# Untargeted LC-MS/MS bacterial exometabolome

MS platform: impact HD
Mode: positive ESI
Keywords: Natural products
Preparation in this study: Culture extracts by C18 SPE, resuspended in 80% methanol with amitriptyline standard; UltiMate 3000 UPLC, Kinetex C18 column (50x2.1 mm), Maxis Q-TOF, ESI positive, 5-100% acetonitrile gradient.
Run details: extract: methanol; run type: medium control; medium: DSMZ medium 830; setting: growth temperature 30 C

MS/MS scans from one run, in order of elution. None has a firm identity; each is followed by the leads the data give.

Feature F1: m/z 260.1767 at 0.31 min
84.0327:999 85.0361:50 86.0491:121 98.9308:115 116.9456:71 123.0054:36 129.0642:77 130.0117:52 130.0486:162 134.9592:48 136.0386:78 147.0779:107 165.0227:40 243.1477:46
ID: Candidate ion formulas, none certain: C15H22N3O+ (score 0.55, explains 31%). Top candidate: [M+H]+ of C15H21N3O. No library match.

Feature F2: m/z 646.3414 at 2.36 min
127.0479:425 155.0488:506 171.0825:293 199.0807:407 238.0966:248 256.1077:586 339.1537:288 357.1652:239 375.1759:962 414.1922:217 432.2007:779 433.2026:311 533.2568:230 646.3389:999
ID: No confident formula. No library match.

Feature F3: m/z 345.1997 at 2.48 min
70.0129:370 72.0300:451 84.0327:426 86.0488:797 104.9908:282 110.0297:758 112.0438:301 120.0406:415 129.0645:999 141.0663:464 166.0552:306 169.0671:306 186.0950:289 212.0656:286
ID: No confident formula. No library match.

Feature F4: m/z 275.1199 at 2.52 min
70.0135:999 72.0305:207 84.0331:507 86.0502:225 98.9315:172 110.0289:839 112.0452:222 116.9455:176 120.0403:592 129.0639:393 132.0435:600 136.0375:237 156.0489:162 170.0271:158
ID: No confident formula. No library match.

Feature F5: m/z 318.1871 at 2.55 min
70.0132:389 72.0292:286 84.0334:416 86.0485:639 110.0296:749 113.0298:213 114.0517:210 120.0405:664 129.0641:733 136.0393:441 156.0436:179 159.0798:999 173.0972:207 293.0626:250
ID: No confident formula. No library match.

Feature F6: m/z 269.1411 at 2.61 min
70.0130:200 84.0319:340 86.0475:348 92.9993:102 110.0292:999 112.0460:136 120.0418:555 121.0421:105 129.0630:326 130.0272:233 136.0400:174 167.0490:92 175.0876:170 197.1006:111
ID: No confident formula. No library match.

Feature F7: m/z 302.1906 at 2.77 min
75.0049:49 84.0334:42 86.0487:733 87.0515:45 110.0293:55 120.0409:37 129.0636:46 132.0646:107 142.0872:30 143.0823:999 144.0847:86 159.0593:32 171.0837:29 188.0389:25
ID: Candidate ion formulas, none certain: C14H28N3O2S+ (score 0.11, explains 64%). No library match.

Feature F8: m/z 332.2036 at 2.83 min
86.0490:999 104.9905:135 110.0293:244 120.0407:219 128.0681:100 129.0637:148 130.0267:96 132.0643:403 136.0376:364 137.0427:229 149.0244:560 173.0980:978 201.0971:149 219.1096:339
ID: Low-mass fragments fit 132.0643 C5H10NO3+. No confident formula. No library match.

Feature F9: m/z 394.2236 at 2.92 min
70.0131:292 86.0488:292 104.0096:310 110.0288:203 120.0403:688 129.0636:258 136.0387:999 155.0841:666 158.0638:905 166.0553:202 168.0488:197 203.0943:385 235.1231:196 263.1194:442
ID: Best ion formula, uncertain: C21H32NO6+.

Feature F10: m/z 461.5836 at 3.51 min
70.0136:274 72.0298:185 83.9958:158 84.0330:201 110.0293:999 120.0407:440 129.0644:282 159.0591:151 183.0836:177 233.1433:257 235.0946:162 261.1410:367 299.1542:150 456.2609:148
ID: No confident formula. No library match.
